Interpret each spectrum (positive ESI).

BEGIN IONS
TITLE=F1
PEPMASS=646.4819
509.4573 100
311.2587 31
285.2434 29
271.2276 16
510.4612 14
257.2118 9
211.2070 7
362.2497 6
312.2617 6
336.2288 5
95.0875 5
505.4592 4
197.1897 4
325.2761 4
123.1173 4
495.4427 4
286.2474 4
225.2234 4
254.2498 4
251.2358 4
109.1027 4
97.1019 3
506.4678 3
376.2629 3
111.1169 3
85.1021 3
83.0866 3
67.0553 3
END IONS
Best ion formula, uncertain: C35H69NO7P+. Class: Glycerophospholipids. Observed at 478 s.
Fragment ions: 123.1173 = C9H15+; 197.1897 = C13H25O+; 211.2070 = C14H27O+; 257.2118 = C15H29O3+; 271.2276 = C16H31O3+; 285.2434 = C17H33O3+; 311.2587 = C19H35O3+; 325.2761 = C20H37O3+; 336.2288 = C16H35NO4P+; 495.4427 = C31H59O4+; 509.4573 = C32H61O4+

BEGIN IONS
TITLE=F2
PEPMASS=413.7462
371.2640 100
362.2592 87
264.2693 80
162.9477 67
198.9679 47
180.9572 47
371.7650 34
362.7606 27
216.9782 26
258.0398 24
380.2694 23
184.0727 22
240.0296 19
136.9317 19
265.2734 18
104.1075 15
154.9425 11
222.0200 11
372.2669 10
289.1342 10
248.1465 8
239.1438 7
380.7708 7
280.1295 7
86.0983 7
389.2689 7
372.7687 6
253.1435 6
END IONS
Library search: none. Formula: undetermined. Small ions: 104.1075 C5H14NO+. Observed at 739 s.

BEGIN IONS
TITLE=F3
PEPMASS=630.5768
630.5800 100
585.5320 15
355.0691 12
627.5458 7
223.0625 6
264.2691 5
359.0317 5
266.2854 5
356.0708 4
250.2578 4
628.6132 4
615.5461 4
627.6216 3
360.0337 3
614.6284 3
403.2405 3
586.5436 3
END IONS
The ion is C39H77NNaO3+. Another ion of the same compound would help confirm this. Observed at 636 s.

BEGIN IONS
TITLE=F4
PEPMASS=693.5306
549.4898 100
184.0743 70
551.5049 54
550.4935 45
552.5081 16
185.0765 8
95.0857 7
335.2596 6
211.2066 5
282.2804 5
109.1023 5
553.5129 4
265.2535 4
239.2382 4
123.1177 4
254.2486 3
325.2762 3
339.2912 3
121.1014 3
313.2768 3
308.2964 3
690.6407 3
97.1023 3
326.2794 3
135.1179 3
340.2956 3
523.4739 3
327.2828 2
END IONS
The ion is C37H75NO8P+. Class: Glycerophospholipids. The selected precursor is its M+1 isotope peak. Observed at 547 s.

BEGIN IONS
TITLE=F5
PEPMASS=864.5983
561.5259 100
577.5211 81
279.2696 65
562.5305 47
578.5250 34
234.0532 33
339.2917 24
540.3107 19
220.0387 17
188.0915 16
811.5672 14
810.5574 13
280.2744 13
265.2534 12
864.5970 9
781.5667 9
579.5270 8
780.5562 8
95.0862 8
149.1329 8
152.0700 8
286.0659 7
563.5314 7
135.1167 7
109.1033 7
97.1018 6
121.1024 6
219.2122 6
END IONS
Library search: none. Formula: undetermined. Small ions: 149.1329 C11H17+, 121.1024 C9H13+, 97.1018 C7H13+, 95.0862 C7H11+. Observed at 594 s.

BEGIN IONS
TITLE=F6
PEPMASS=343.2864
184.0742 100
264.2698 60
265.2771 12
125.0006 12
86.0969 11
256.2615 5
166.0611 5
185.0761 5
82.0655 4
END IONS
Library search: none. Candidate ion formulas, none certain: C21H35N4+, score 0.54. Under C21H35N4+: fragment formulas: 86.0969 C5H12N+, 82.0655 C5H8N+. Observed at 473 s.

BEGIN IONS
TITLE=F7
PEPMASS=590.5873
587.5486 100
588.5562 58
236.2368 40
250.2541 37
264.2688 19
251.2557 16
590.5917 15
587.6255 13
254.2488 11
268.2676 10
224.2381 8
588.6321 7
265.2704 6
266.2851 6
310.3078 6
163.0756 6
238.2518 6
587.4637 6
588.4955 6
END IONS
The ion is C39H76NO2+. Observed at 638 s.

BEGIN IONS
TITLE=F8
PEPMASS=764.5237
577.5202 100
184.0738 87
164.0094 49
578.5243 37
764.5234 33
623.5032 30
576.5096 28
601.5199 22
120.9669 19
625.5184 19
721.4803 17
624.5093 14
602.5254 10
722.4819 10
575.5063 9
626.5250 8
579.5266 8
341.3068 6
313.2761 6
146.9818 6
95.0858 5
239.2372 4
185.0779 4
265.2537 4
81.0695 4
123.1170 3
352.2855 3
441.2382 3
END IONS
Best ion formula, uncertain: C43H75NO8P+. Class: Glycerophospholipids. Observed at 588 s.
Fragment ions: 95.0858 = C7H11+; 184.0738 = C5H15NO4P+; 239.2372 = C16H31O+; 313.2761 = C19H37O3+; 341.3068 = C21H41O3+; 575.5063 = C37H67O4+; 577.5202 = C37H69O4+; 601.5199 = C39H69O4+; 625.5184 = C41H69O4+; 721.4803 = C41H70O8P+; 722.4819 = C40H69NO8P+; 764.5234 = precursor

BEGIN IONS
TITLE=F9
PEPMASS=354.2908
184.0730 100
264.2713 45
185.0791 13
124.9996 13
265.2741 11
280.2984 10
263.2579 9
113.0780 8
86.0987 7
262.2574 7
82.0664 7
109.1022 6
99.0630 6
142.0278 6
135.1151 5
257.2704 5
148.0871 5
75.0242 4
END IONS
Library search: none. Formula: undetermined. Small ions: 109.1022 C8H13+, 82.0664 C5H8N+. Observed at 497 s.

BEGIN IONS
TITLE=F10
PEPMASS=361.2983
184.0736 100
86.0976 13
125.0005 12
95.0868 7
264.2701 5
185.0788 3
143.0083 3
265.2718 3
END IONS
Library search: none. Formula: undetermined. Small ions: 95.0868 C7H11+, 86.0976 C5H12N+. Observed at 514 s.

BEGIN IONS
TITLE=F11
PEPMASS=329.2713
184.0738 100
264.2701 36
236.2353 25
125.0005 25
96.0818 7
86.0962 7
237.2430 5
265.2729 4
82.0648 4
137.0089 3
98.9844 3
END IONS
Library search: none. Formula: undetermined. Small ions: 96.0818 C6H10N+, 86.0962 C5H12N+. Observed at 455 s.

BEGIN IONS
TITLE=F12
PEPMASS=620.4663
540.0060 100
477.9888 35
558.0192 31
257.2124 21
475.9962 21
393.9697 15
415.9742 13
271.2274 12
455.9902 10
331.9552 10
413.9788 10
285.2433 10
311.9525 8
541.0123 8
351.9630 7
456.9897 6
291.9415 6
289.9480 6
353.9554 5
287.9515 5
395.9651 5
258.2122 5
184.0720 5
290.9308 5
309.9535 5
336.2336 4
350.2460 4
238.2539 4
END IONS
The ion is C33H67NO7P+. A better scan would help confirm this. Some main peaks are unassigned, so the spectrum may be mixed. Observed at 449 s.

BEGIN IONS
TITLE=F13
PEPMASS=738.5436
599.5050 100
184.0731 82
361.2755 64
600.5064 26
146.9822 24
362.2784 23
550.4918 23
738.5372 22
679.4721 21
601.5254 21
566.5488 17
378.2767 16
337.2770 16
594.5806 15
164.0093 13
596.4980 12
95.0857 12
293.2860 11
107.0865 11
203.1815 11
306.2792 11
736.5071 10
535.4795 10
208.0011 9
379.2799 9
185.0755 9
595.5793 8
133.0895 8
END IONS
Best ion formula, uncertain: C42H77NO7P+. Class: Glycerophospholipids. Observed at 492 s.
Fragment ions: 95.0857 = C7H11+; 107.0865 = C8H11+; 184.0731 = C5H15NO4P+; 203.1815 = C15H23+; 208.0011 = C5H7NO6P+; 293.2860 = C20H37O+; 306.2792 = C20H36NO+; 361.2755 = C23H37O3+; 378.2767 = C19H41NO4P+; 566.5488 = C36H72NO3+; 599.5050 = C39H67O4+; 601.5254 = C39H69O4+; 679.4721 = C39H68O7P+; 738.5372 = precursor

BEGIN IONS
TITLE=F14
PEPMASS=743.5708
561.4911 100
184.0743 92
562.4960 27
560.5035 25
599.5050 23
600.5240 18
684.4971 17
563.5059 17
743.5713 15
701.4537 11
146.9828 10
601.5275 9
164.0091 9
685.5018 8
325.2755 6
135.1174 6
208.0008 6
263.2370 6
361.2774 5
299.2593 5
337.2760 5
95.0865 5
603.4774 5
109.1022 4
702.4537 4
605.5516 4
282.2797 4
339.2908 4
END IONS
Best ion formula, uncertain: C41H80N2O7P+. Another ion of the same compound would help confirm this. Observed at 516 s.
Fragment ions: 95.0865 = C7H11+; 109.1022 = C8H13+; 135.1174 = C10H15+; 184.0743 = C5H15NO4P+; 208.0008 = C5H7NO6P+; 263.2370 = C18H31O+; 282.2797 = C18H36NO+; 299.2593 = C18H35O3+; 560.5035 = C36H66NO3+; 603.4774 = C34H68O6P+; 684.4971 = C38H71NO7P+; 743.5713 = precursor

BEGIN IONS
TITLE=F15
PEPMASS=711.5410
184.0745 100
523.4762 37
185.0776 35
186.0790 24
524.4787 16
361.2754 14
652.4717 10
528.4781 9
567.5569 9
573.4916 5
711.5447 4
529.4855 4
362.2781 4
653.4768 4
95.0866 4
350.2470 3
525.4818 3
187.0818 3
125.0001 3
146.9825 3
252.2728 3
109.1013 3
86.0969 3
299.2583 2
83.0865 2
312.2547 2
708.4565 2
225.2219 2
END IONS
A weak lead: SM 35:4;O2, C40H75N2O6P, [M+H]+. Observed at 532 s.
Fragment ions: 184.0745 = C5H15NO4P+; 528.4781 = C35H62NO2+; 652.4717 = C37H67NO6P+; 711.5447 = precursor

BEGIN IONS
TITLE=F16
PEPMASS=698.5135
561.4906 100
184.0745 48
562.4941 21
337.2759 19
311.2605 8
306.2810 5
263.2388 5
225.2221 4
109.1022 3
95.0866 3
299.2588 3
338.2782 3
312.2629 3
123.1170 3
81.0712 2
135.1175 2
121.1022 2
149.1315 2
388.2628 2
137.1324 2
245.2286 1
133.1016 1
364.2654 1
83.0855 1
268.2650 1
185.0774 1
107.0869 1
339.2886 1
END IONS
Likely formula C39H74NO8P ([M+H-H2O]+, ion C39H73NO7P+). Observed at 526 s.
Candidates for C39H74NO8P [M+H-H2O]+, with the chance of each: CCCCCC=CCC=CCCCCCCCC(=O)OCC(COP(=O)(O)OCCNC)OC(=O)CCCCCCCCCCCCCC 0.29; CCCCCC=CCC=CCCCCCCCC(=O)OC(COC(=O)CCCCCCCCCCCCCC)COP(=O)(O)OCCNC 0.21; something else 0.50
Fragment ions: 184.0745 = C5H15NO4P+; 263.2388 = C18H31O+; 306.2810 = C20H36NO+; 311.2605 = C19H35O3+; 337.2759 = C21H37O3+; 561.4906 = C36H65O4+

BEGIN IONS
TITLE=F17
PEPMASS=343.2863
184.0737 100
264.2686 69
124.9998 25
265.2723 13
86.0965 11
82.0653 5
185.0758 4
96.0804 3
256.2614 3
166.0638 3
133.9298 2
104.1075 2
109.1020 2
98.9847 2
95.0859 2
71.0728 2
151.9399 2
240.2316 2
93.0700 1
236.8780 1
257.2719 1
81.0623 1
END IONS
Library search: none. Candidate ion formulas, none certain: C21H35N4+, score 0.08. Small ions: 86.0965 C5H12N+, 82.0653 C5H8N+. Observed at 734 s.

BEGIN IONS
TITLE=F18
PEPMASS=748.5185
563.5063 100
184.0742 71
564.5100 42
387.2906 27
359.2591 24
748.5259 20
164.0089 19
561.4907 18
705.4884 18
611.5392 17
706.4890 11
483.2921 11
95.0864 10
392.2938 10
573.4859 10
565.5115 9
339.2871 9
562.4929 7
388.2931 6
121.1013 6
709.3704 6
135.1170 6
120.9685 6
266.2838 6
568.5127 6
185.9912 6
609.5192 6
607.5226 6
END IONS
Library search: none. Formula: undetermined. Small ions: 135.1170 C10H15+, 121.1013 C9H13+, 95.0864 C7H11+. Observed at 498 s.

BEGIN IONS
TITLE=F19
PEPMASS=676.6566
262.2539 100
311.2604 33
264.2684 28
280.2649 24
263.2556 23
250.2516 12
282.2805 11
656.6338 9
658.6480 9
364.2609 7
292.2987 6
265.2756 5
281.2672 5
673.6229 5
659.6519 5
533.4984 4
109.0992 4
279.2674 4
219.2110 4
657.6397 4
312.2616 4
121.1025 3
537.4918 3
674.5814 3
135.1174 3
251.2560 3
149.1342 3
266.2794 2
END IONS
A weak lead: Cer 44:2;O2, C44H85NO3, [M+H]+. Observed at 686 s.
Fragment ions: 262.2539 = C18H32N+; 264.2684 = C18H34N+; 280.2649 = C18H34NO+; 282.2805 = C18H36NO+; 292.2987 = C20H38N+; 311.2604 = C19H35O3+; 533.4984 = C35H65O3+; 658.6480 = C44H84NO2+

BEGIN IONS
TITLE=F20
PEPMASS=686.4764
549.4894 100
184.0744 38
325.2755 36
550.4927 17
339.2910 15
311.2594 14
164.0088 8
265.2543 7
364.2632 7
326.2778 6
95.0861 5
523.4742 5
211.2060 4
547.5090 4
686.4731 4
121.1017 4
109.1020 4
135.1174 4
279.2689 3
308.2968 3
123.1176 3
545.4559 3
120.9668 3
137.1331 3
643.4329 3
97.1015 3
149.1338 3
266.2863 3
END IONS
Best ion formula, uncertain: C37H69NO8P+. Class: Glycerophospholipids. Observed at 548 s.
Fragment ions: 95.0861 = C7H11+; 121.1017 = C9H13+; 184.0744 = C5H15NO4P+; 211.2060 = C14H27O+; 265.2543 = C18H33O+; 311.2594 = C19H35O3+; 325.2755 = C20H37O3+; 339.2910 = C21H39O3+; 523.4742 = C33H63O4+; 547.5090 = C36H67O3+; 549.4894 = C35H65O4+; 686.4731 = precursor

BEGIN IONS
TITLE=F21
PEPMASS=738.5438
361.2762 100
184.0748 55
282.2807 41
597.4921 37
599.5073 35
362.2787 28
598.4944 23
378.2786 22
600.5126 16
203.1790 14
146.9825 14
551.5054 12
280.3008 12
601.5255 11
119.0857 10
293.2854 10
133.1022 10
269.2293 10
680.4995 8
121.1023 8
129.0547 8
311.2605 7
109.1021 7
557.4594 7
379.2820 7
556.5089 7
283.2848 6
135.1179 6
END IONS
Best ion formula, uncertain: C42H77NO7P+. Class: Glycerophospholipids. Observed at 524 s.
Fragment ions: 109.1021 = C8H13+; 119.0857 = C9H11+; 121.1023 = C9H13+; 129.0547 = C6H9O3+; 133.1022 = C10H13+; 135.1179 = C10H15+; 184.0748 = C5H15NO4P+; 203.1790 = C15H23+; 280.3008 = C19H38N+; 282.2807 = C18H36NO+; 293.2854 = C20H37O+; 311.2605 = C19H35O3+; 361.2762 = C23H37O3+; 551.5054 = C35H67O4+; 556.5089 = C37H66NO2+; 557.4594 = C36H61O4+; 597.4921 = C39H65O4+; 598.4944 = C35H69NO4P+; 599.5073 = C39H67O4+; 601.5255 = C39H69O4+; 680.4995 = C39H71NO6P+

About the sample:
Sample origin: Homo sapiens
Instrument: maXis
Study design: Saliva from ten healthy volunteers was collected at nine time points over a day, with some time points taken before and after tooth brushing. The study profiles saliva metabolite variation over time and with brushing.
Run details: time: time point 9; material: saliva; extract: methanol
Dataset: SEED - Saliva Metabolomics
